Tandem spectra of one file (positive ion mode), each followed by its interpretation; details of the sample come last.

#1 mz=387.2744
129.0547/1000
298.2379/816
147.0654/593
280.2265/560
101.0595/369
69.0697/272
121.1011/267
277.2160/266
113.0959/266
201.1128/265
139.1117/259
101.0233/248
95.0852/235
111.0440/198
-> Best ion formula, uncertain: C21H39O6+. This scan alone may not settle the call. (p = 0.78). Elutes at 12.1 min.

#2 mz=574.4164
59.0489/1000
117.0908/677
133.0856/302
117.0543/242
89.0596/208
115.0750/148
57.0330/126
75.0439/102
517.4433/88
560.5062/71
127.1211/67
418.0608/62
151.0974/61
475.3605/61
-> C27H60NO11+; most likely C27H56O11 as [M+NH4]+. No structure assigned. Class: Organooxygen compounds. (p = 0.88). Elutes at 12.1 min.
Candidates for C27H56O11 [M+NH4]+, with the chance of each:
- CC(CO)OCC(C)OCC(C)OCC(C)OCC(C)OCC(C)OCC(C)OCCOCCOCCO (in silico), p=0.11
- CC(O)COC(C)COC(C)COC(C)COC(C)COC(C)COC(C)COC(C)COC(CO)CO (in silico), p=0.06
- other, p=0.83

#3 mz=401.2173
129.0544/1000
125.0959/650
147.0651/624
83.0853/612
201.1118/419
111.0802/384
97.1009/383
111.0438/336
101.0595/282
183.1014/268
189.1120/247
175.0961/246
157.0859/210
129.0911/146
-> Tentatively (AA-BD)2 cylic, O=C1CCCCC(=O)OCCCCOC(=O)CCCCC(=O)OCCCCO1 or a related isomer (C20H32O8, [M+H]+). (p = 0.56). Elutes at 12.2 min.
Candidates, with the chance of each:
- (AA-BD)2 cylic, O=C1CCCCC(=O)OCCCCOC(=O)CCCCC(=O)OCCCCO1 as [M+H]+, p=0.48
- (AA-BD)2 linear, O=C(O)CCCCC(=O)OCCCCOC(=O)CCCCC(=O)OCCCCO as [M+H-H2O]+, p=0.03
- CC1OC(=O)CCCCC(=O)OC(C)C(C)OC(=O)CCCCC(=O)OC1C as [M+H]+ (in silico), p=0.03
- other, p=0.46

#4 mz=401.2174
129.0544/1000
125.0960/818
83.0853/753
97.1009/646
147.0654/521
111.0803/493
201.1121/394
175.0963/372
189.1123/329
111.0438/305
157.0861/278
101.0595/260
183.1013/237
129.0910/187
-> Tentatively (AA-BD)2 cylic, O=C1CCCCC(=O)OCCCCOC(=O)CCCCC(=O)OCCCCO1 or a related isomer (C20H32O8, [M+H]+). (p = 0.55). Elutes at 12.2 min.
Candidates, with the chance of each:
- (AA-BD)2 cylic, O=C1CCCCC(=O)OCCCCOC(=O)CCCCC(=O)OCCCCO1 as [M+H]+, p=0.47
- (AA-BD)2 linear, O=C(O)CCCCC(=O)OCCCCOC(=O)CCCCC(=O)OCCCCO as [M+H-H2O]+, p=0.03
- CC1OC(=O)CCCCC(=O)OC(C)C(C)OC(=O)CCCCC(=O)OC1C as [M+H]+ (in silico), p=0.03
- other, p=0.47

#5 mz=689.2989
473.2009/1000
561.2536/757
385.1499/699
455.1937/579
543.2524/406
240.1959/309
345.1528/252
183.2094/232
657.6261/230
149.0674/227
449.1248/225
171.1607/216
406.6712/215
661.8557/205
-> The ion is C30H50NaO16+. This ion alone may not settle the call. Elutes at 12.3 min.

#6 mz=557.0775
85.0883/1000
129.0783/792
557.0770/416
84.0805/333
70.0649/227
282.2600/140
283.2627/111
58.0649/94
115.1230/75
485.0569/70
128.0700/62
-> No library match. No confident formula. Small ions: 84.0805 C5H10N+, 70.0649 C4H8N+, 58.0649 C3H8N+. Commonly read as 84.0805 (lysine or pipecolate immonium), 70.0649 (proline immonium), though other structures fit. Elutes at 12.3 min.

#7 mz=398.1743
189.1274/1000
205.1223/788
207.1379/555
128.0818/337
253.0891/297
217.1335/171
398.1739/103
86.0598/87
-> C18H28N3O5S+; most likely C18H27N3O5S as [M+H]+. No structure assigned. (p = 0.90). Elutes at 12.4 min.

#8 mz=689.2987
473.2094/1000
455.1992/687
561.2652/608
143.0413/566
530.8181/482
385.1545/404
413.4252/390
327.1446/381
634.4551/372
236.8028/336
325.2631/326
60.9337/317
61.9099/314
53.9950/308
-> The ion is C30H50NaO16+. This ion alone may not settle the call. Elutes at 12.4 min.

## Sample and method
Mass spectrometer: Q Exactive
Study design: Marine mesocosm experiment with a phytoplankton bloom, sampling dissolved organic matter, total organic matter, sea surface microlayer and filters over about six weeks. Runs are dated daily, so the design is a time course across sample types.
Sample metadata: run type: blank
Data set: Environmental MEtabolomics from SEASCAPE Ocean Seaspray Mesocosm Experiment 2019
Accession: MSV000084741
